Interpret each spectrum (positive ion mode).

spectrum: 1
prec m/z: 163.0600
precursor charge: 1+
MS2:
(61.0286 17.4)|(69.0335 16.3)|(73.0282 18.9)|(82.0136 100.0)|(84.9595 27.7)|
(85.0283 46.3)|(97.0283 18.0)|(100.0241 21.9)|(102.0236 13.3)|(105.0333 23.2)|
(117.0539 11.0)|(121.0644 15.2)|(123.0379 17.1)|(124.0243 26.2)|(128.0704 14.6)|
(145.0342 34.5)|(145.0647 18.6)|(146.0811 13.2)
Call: Tentative composition C6H11O5+. Some main peaks are unassigned, so the spectrum may be mixed. Observed at 1.2 min.

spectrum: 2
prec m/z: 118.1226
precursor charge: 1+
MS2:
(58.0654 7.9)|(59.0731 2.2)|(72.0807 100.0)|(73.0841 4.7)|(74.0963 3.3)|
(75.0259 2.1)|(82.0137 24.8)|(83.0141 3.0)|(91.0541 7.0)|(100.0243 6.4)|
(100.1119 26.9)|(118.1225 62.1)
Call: Likely N,N-Diethylethanolamine, CCN(CC)CCO (C6H15NO, [M+H]+). Class: Organonitrogen compounds. Observed at 1.2 min.
Ranked candidates for C6H15NO [M+H]+: N,N-Diethylethanolamine, CCN(CC)CCO, p=85%; other, p=15%
Assigned peaks: 58.0654 C3H8N+ loss of C3H8O; 72.0807 C4H10N+ loss of C2H6O; 100.1119 C6H14N+ loss of H2O; 118.1225 C6H16NO+ (precursor)

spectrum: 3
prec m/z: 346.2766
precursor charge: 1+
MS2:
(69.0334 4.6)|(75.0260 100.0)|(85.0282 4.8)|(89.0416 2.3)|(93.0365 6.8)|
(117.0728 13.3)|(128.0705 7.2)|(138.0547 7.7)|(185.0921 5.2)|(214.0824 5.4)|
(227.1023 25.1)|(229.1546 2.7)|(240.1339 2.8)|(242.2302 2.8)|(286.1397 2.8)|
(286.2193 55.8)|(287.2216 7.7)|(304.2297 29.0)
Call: Neutral losses: C3H6 to 304.2297. Formula candidates: C19H40NO2S+, score 0.16. Observed at 1.3 min.

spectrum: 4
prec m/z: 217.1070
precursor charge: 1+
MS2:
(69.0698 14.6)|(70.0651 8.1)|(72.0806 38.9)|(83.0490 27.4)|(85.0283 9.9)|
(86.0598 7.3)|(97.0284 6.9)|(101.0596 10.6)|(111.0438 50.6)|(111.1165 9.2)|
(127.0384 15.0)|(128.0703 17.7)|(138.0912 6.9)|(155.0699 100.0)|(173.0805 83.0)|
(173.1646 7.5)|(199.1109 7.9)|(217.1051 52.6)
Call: Tentatively Lactone G (AA-DEG), O=C1CCCCC(=O)OCCOCCO1 (C10H16O5, [M+H]+). Observed at 1.3 min.
Ranked candidates: Lactone G (AA-DEG), O=C1CCCCC(=O)OCCOCCO1 as [M+H]+, p=63%; bis(2-hydroxyethyl) hexanedioate, O=C(CCCCC(=O)OCCO)OCCO as [M+H-H2O]+, p=7%; 6-[2-(2-hydroxyethoxy)ethoxy]-6-oxohexanoic acid, O=C(O)CCCCC(=O)OCCOCCO as [M+H-H2O]+, p=6%; other, p=24%
Assigned peaks: 69.0698 C5H9+ loss of C5H8O5; 83.0490 C5H7O+ loss of C5H10O4; 85.0283 C4H5O2+ loss of C6H12O3; 97.0284 C5H5O2+ loss of C5H12O3; 101.0596 C5H9O2+ loss of C5H8O3; 111.0438 C6H7O2+ loss of C4H10O3; 111.1165 C8H15+ loss of C2H2O5; 127.0384 C6H7O3+ loss of C4H10O2; 155.0699 C8H11O3+ loss of C2H6O2; 173.0805 C8H13O4+ loss of C2H4O; 217.1051 C10H17O5+ (precursor)

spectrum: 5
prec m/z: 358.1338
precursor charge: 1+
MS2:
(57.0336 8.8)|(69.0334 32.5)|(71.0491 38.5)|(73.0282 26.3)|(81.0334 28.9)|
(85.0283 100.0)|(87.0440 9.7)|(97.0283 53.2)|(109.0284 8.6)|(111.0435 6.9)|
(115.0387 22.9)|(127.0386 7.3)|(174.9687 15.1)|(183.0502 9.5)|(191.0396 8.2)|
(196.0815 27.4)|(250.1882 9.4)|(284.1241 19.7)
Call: Tentative composition C12H24NO11+. A better scan would help confirm this. Observed at 1.4 min.
Assigned peaks: 57.0336 C3H5O+; 69.0334 C4H5O+; 71.0491 C4H7O+; 73.0282 C3H5O2+; 81.0334 C5H5O+; 85.0283 C4H5O2+; 87.0440 C4H7O2+; 97.0283 C5H5O2+; 109.0284 C6H5O2+; 111.0435 C6H7O2+; 115.0387 C5H7O3+; 127.0386 C6H7O3+; 183.0502 C5H11O7+ loss of C7H13NO4; 196.0815 C6H14NO6+ loss of C6H10O5

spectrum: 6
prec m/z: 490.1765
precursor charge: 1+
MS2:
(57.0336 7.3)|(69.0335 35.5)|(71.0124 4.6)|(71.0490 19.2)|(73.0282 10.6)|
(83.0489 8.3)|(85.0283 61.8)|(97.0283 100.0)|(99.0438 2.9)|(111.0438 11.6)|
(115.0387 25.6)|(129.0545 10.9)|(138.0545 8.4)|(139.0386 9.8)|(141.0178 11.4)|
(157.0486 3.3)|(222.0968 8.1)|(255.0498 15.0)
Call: [M+NH4]+ of C17H28O15; a weak lead is CC1OC(OC2C(OC3C(O)OC(C(=O)O)C(O)C3O)OCC(O)C2O)C(O)C(O)C1O or something close to it. Observed at 1.4 min.
Ranked candidates for C17H28O15 [M+NH4]+: CC1OC(OC2C(OC3C(C(=O)O)OC(O)C(O)C3O)OCC(O)C2O)C(O)C(O)C1O, p=7%; CC1OC(OC2C(OC3C(O)OC(C(=O)O)C(O)C3O)OCC(O)C2O)C(O)C(O)C1O, p=7%; CC1OC(OC2C(OC3C(O)C(O)OC(C(=O)O)C3O)OCC(O)C2O)C(O)C(O)C1O, p=6%; other, p=80%
Assigned peaks: 57.0336 C3H5O+; 69.0335 C4H5O+; 71.0124 C3H3O2+; 71.0490 C4H7O+; 73.0282 C3H5O2+; 83.0489 C5H7O+; 85.0283 C4H5O2+; 97.0283 C5H5O2+; 111.0438 C6H7O2+; 115.0387 C5H7O3+; 129.0545 C6H9O3+; 139.0386 C7H7O3+; 141.0178 C6H5O4+; 222.0968 C8H16NO6+; 255.0498 C11H11O7+

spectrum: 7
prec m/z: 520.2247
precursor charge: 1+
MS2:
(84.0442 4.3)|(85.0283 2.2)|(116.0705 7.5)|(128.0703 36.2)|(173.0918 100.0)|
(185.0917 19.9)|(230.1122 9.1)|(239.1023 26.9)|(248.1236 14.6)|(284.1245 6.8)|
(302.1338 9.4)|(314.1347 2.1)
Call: [M+H]+ of C20H33N5O11; a weak lead is CC(O)C(=O)NC(C)C(=O)NC(CCC(=O)NC(CCCC(N)C(=O)O)C(=O)NCC(=O)O)C(=O)O or something close to it. Observed at 1.4 min.
Ranked candidates for C20H33N5O11 [M+H]+: CC(O)C(=O)NC(C)C(=O)NC(CCC(=O)NC(CCCC(N)C(=O)O)C(=O)NCC(=O)O)C(=O)O, p=40%; other, p=60%
Assigned peaks: 84.0442 C4H6NO+; 116.0705 C5H10NO2+; 128.0703 C6H10NO2+; 173.0918 C7H13N2O3+; 185.0917 C8H13N2O3+; 230.1122 C9H16N3O4+; 239.1023 C11H15N2O4+; 248.1236 C9H18N3O5+; 284.1245 C12H18N3O5+; 302.1338 C12H20N3O6+

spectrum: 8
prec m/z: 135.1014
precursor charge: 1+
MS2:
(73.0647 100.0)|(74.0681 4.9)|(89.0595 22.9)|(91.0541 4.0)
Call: Likely 2-(2-Ethoxyethoxy)ethanol, CCOCCOCCO (C6H14O3, [M+H]+). Observed at 1.4 min.
Ranked candidates for C6H14O3 [M+H]+: 2-(2-Ethoxyethoxy)ethanol, CCOCCOCCO, p=80%; other, p=20%
Assigned peaks: 73.0647 C4H9O+ from *CCOCC; 89.0595 C4H9O2+ loss of C2H6O

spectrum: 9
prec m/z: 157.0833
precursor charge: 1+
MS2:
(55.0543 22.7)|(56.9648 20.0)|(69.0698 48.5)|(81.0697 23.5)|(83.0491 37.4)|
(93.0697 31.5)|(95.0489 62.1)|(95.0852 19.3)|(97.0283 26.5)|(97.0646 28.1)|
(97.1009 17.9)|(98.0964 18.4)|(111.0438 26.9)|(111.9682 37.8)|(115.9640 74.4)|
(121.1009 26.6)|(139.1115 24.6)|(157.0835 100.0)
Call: No annotation. Observed at 1.5 min.

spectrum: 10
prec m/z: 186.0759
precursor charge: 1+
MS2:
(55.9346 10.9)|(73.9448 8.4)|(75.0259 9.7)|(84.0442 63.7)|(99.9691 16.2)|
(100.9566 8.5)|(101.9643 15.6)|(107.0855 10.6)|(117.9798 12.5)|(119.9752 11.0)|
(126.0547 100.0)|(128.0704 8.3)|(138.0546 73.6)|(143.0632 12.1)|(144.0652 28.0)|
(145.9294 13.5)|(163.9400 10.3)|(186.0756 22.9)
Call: Likely formula C8H11NO4 ([M+H]+, ion C8H12NO4+). Observed at 1.5 min.
Assigned peaks: 84.0442 C4H6NO+ loss of C4H6O3; 126.0547 C6H8NO2+ loss of C2H4O2; 128.0704 C6H10NO2+ loss of C2H2O2; 138.0546 C7H8NO2+ loss of CH4O2; 144.0652 C6H10NO3+ loss of C2H2O; 186.0756 C8H12NO4+ (precursor)

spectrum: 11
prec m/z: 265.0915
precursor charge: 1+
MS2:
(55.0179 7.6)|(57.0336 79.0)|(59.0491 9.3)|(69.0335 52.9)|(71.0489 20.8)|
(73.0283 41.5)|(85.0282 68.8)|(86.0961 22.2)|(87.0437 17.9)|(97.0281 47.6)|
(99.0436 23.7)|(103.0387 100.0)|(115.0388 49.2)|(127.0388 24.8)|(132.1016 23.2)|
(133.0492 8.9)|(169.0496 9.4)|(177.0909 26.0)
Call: Neutral losses: C6H10O5 to 103.0387, C6H12O6 to 85.0282. By mass alone: 115.0388 C5H7O3+, 103.0387 C4H7O3+, 87.0437 C4H7O2+, 86.0961 C5H12N+, 85.0282 C4H5O2+, 73.0283 C3H5O2+, 59.0491 C3H7O+, 57.0336 C3H5O+, 55.0179 C3H3O+. Formula candidates: C11H13N4O4+, score 0.08. Observed at 1.5 min.

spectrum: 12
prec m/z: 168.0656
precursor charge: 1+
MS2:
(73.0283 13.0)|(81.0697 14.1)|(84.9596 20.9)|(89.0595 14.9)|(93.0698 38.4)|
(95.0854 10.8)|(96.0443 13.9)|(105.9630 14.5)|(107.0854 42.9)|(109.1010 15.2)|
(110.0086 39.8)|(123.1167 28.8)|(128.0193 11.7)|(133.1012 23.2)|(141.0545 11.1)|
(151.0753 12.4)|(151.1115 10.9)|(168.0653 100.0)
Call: Ion formula C8H10NO3+; adduct and structure open. Some main peaks are unassigned, so the spectrum may be mixed. Observed at 1.5 min.

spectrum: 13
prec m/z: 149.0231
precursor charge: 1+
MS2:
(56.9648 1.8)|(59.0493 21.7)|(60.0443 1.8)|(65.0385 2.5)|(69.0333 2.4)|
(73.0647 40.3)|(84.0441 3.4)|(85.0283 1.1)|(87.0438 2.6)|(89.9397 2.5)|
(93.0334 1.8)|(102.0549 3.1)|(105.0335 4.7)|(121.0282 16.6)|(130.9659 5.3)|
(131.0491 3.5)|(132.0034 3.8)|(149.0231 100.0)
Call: Tentative composition C8H5O3+. A better scan would help confirm this. Observed at 1.5 min.

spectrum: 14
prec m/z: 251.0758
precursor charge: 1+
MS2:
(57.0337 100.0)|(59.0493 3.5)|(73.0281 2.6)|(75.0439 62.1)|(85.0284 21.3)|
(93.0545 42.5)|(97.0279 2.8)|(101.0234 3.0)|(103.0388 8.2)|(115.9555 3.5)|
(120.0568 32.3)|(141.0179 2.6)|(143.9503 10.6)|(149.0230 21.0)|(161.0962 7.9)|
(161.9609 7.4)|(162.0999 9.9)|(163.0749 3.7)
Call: Likely formula C9H14O8 ([M+H]+, ion C9H15O8+). Observed at 1.6 min.
Ranked candidates for C9H14O8 [M+H]+: O=C1OC(C(O)CO)C(OCC(O)CO)=C1O, p=17%; O=C1OC(C(O)CO)C(O)=C1OCC(O)CO, p=17%; CC(O)COOC1=C(O)C(=O)OC1C(O)CO, p=3%; other, p=63%
Assigned peaks: 57.0337 C3H5O+ loss of C6H10O7; 75.0439 C3H7O2+ loss of C6H8O6; 85.0284 C4H5O2+ loss of C5H10O6; 93.0545 C3H9O3+ loss of C6H6O5; 103.0388 C4H7O3+ loss of C5H8O5; 149.0230 C8H5O3+ loss of CH10O5

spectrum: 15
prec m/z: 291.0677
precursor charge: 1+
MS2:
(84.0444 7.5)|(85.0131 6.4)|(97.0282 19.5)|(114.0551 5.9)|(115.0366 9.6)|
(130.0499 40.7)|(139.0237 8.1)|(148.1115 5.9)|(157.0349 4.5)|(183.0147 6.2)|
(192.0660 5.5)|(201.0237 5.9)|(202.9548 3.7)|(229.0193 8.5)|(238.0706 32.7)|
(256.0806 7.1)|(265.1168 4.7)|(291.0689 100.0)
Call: Neutral losses: C6H8O6 to 115.0366. By mass alone: 130.0499 C5H8NO3+, 114.0551 C5H8NO2+, 84.0444 C4H6NO+. Observed at 1.6 min.

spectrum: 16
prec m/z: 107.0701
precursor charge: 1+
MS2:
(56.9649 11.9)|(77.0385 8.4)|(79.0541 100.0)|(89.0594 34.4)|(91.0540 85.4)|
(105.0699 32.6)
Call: Ion formula C4H11O3+; adduct and structure open. Some main peaks are unassigned, so the spectrum may be mixed. Observed at 1.6 min.

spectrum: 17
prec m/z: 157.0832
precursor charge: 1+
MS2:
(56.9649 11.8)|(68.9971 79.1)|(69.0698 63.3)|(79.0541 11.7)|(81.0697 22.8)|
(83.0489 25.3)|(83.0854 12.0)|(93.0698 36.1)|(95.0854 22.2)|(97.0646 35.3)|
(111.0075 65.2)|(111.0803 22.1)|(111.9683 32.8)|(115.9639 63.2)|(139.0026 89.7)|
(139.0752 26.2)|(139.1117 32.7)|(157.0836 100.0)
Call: Tentative composition C6H14NaO3+. A better scan would help confirm this. Observed at 1.6 min.

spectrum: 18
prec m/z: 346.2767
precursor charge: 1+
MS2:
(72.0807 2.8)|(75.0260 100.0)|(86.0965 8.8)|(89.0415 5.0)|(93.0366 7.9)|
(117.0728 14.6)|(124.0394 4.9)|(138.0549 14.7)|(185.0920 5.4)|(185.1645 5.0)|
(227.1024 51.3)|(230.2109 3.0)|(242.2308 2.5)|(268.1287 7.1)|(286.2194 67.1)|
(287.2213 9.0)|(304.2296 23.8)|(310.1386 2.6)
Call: Neutral losses: C3H6 to 304.2296. By mass alone: 86.0965 C5H12N+. Observed at 1.6 min.

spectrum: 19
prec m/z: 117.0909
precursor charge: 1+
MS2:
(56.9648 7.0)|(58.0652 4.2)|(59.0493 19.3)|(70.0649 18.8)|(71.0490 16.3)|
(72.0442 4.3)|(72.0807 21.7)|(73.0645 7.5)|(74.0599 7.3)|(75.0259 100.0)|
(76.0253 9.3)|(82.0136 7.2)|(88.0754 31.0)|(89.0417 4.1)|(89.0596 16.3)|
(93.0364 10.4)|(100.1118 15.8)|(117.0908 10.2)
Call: Neutral losses: C2H4 to 89.0596, C2H6O to 71.0490. By mass alone: 89.0596 C4H9O2+, 88.0754 C4H10NO+, 74.0599 C3H8NO+, 72.0807 C4H10N+, 70.0649 C4H8N+, 59.0493 C3H7O+. Observed at 1.6 min.

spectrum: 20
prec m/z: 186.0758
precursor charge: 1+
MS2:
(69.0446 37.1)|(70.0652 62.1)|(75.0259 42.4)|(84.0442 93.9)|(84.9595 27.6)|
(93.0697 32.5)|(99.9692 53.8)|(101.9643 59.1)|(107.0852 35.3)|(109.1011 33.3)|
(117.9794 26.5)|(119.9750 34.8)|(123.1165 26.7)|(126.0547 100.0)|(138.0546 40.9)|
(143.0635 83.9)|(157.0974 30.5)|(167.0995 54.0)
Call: Likely formula C8H11NO4 ([M+H]+, ion C8H12NO4+). Observed at 1.6 min.

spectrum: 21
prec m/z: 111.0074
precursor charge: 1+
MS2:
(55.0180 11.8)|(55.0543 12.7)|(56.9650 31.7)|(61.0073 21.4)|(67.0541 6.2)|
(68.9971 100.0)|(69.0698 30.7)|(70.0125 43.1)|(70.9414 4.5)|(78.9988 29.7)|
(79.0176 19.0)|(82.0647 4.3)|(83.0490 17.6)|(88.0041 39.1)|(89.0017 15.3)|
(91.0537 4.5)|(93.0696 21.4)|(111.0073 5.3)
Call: Ion formula C5H3O3+; adduct and structure open. Possibly formed in the source. Observed at 1.7 min.

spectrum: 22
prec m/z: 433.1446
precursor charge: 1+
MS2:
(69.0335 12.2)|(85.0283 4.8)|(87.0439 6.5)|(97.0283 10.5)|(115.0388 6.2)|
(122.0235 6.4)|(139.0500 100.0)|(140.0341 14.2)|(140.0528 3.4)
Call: Tentative composition C17H25N2O11+. Observed at 1.7 min.
Assigned peaks: 69.0335 C4H5O+; 85.0283 C4H5O2+; 87.0439 C4H7O2+; 97.0283 C5H5O2+; 115.0388 C5H7O3+; 122.0235 C6H4NO2+; 139.0500 C6H7N2O2+; 140.0341 C6H6NO3+

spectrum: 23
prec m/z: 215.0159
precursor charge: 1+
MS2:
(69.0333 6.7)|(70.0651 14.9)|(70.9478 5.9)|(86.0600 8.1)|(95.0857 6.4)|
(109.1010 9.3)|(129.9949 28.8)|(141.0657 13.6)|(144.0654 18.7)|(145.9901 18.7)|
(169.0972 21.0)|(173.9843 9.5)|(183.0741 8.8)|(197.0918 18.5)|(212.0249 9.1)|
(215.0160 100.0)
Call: No confident match or formula. Observed at 1.7 min.

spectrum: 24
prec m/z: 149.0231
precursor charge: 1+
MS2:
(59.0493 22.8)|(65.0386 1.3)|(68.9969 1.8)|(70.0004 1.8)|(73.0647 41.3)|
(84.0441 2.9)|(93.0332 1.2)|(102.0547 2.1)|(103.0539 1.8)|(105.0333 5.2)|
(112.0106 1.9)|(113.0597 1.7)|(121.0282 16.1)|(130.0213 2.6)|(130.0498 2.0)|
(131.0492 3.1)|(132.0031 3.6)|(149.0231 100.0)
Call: Ion formula C8H5O3+; adduct and structure open. A better scan would help confirm this. Observed at 1.7 min.

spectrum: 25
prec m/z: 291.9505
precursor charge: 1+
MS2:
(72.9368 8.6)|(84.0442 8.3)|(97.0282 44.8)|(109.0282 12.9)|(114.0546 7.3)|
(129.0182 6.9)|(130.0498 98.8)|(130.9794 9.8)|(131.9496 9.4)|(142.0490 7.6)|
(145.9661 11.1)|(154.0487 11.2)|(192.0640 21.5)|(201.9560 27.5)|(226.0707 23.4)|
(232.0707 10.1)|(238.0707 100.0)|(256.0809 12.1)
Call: By mass alone: 84.0442 C4H6NO+. Observed at 1.7 min.

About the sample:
Listed for the study as a whole: Bacteria, Fungi
Instrument: Q Exactive Plus
This injection: extract: 50% methanol soak; material: wood shavings extract; method: reverse phase LC-MS/MS, Q Exactive Plus
Project: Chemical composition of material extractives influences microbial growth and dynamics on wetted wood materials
